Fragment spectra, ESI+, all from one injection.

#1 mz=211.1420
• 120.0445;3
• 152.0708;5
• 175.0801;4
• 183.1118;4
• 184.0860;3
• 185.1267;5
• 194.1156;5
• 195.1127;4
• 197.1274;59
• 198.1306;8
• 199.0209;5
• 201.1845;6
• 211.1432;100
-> Ranked ion formulas (unconfirmed): C11H19N2O2+ 0.65. Top candidate: [M+H]+ of C11H18N2O2. Assuming C11H19N2O2+: assigned ions: 197.1274 C10H17N2O2+, 195.1127 C10H15N2O2+, 194.1156 C11H16NO2+, 185.1267 C9H17N2O2+, 183.1118 C9H15N2O2+, 152.0708 C8H10NO2+. RT 16.4 min.

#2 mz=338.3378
• 69.0700;8 C5H9+
• 71.0857;4 C5H11+
• 79.0535;4 C6H7+
• 81.0701;9 C6H9+
• 83.0855;21 C6H11+
• 86.0596;6 C4H8NO+
• 93.0700;5 C7H9+
• 95.0862;10 C7H11+
• 97.0642;9 C6H9O+
• 97.1009;19 C7H13+
• 100.0761;9 C5H10NO+
• 107.0851;7 C8H11+
• 109.1010;7 C8H13+
• 111.0798;5 C7H11O+
• 111.1160;6 C8H15+
• 114.0912;10 C6H12NO+
• 121.1018;8 C9H13+
• 125.0957;4 C8H13O+
• 128.1066;4 C7H14NO+
• 135.1170;6 C10H15+
• 303.3048;8 C22H39+ (loss of H2O + NH3)
• 321.3149;23 C22H41O+ (loss of NH3)
• 338.3413;100 C22H44NO+ precursor
-> Best ion formula, uncertain: C22H44NO+. Estimated probability 0.80. RT 17.8 min.

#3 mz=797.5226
• 176.9917;5 C3H7NaO5P+
• 195.0016;100 C3H9NaO6P+
• 797.5297;38 C42H79NaO10P+ precursor
-> Best ion formula, uncertain: C42H79NaO10P+. RT 17.8 min.

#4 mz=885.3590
• 91.0544;18 C7H7+
• 119.0850;100 C9H11+
• 120.0886;9
• 337.0217;3
• 377.0551;7
• 455.1028;4
• 495.1336;4
• 571.1649;4
• 649.2100;5
• 689.2444;7
• 767.2888;4
• 807.3224;5 C47H53O8P2+ (loss of C6H6)
• 808.3203;3
• 885.3669;52 C53H59O8P2+ precursor
-> Best ion formula, uncertain: C53H59O8P2+. A better scan would help confirm this. Estimated probability 0.66. RT 17.9 min.
Structure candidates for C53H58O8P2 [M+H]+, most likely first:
  CC(C)(c1ccccc1)c1ccc(OP2(=O)OCC3(CO2)COP(=O)(Oc2ccc(C(C)(C)c4ccccc4)cc2C(C)(C)c2ccccc2)OC3)c(C(C)(C)c2ccccc2)c1, p=0.36
  other, p=0.64

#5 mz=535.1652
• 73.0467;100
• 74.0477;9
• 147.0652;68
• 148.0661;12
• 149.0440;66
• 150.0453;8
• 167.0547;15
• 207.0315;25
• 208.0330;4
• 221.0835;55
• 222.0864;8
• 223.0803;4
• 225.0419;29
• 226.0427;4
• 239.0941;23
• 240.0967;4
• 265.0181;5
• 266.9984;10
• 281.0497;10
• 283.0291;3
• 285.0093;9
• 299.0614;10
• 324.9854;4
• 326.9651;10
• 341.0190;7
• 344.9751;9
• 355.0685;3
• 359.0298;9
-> Likely siloxane background ion. Estimated probability 0.95. RT 19.3 min.

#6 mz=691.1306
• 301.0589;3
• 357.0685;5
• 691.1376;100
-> Likely siloxane background ion. A better scan would help confirm this. Estimated probability 0.93. RT 19.9 min.

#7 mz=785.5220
• 176.9933;4
• 195.0022;100 C3H9NaO6P+
• 785.5297;28 C41H79NaO10P+ precursor
-> Best ion formula, uncertain: C41H79NaO10P+. RT 19.9 min.

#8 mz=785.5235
• 195.0020;100 C3H9NaO6P+
• 591.5358;5
• 785.5276;30 C41H79NaO10P+ precursor
-> Best ion formula, uncertain: C41H79NaO10P+. RT 20.0 min.

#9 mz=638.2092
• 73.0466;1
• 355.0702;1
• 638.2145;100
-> Likely siloxane background ion. Estimated probability 0.95. RT 21.9 min.

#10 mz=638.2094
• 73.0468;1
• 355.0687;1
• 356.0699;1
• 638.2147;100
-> Likely siloxane background ion. A better scan would help confirm this. Estimated probability 0.93. RT 22.0 min.

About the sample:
Acquired on: impact
Run type: blank
Data set: Burkholderia trimethoprim LB
Tags: Burkholderia, Trimethoprim
